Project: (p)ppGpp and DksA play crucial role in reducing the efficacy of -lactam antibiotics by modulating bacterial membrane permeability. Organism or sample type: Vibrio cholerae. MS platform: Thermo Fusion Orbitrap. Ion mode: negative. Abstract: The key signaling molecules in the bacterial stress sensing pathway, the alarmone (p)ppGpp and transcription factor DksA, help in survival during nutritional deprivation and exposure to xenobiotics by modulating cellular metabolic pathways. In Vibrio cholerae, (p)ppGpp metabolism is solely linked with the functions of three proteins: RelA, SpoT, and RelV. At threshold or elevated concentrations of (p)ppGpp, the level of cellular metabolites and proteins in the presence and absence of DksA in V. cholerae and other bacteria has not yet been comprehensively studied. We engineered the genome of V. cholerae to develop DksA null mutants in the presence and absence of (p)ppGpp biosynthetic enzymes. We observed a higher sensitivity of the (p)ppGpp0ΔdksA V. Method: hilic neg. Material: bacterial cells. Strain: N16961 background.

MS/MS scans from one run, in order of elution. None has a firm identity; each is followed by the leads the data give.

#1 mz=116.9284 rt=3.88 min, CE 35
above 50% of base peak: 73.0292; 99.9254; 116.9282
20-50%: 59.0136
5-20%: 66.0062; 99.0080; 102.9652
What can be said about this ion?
No confident formula. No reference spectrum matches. The spectrum may be mixed.

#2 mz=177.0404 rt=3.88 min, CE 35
above 50% of base peak: 87.0084 [C3H3O3- (loss of C3H6O3)]
5-20%: 57.0341 [C3H5O-]; 59.0134 [C2H3O2-]; 62.9920; 105.9500; 129.0186 [C5H5O4- (loss of CH4O2)]; 152.1637
What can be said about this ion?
Tentatively 2-keto-3-deoxy-d-gluconic acid, O=C(O)C(=O)CC(O)C(O)CO (C6H10O6, [M-H]-). (p = 0.66).
Candidates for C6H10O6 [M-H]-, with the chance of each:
  2-keto-3-deoxy-d-gluconic acid, O=C(O)C(=O)CC(O)C(O)CO, p=66%
  2,4-dihydroxy-5-(hydroxymethyl)oxolane-2-carboxylic acid, O=C(O)C1(O)CC(O)C(CO)O1, p=4%
  none of these, p=30%

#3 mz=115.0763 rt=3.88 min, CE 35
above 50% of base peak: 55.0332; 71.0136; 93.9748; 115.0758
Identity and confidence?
Ion formula C6H11O2-; adduct and structure open. This scan alone may not settle the call.

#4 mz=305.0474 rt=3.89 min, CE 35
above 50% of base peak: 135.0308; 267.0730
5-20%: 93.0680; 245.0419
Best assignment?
Ion C10H12ClN4O5-, likely [M-H]- of C10H13ClN4O5; structure open. The selected precursor is its M+2 isotope peak. (p = 0.72)

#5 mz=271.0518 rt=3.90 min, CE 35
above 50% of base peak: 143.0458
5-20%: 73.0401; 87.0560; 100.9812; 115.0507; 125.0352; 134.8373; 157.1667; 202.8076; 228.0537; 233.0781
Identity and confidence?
Ion C8H14ClN2O6-, likely [M+Cl]- of C8H14N2O6; structure open. The selected precursor is its M+2 isotope peak. (p = 0.89)

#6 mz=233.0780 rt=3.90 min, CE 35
above 50% of base peak: 59.0133 [C2H3O2-]; 115.0507 [C4H7N2O2-]; 133.0149; 143.0457 [C5H7N2O3- (loss of C3H6O3)]
20-50%: 61.0282; 87.0558 [C3H7N2O-]; 125.0354 [C5H5N2O2-]; 140.8932; 150.0416; 162.0686; 182.9414
5-20%: 145.9764; 161.0603; 217.8813
Which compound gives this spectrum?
Best ion formula, uncertain: C8H13N2O6-. This scan alone may not settle the call. (p = 0.90)

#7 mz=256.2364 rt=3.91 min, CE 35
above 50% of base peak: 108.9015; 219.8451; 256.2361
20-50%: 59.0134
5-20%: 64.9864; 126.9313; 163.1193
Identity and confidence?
Ion formula C16H31O2-; adduct and structure open. The selected precursor is its M+1 isotope peak. The spectrum may be mixed.

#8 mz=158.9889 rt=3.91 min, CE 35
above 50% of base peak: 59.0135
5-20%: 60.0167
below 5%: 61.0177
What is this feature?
Formula candidates: C3H8ClO3S- (53% of fragment height). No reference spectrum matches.
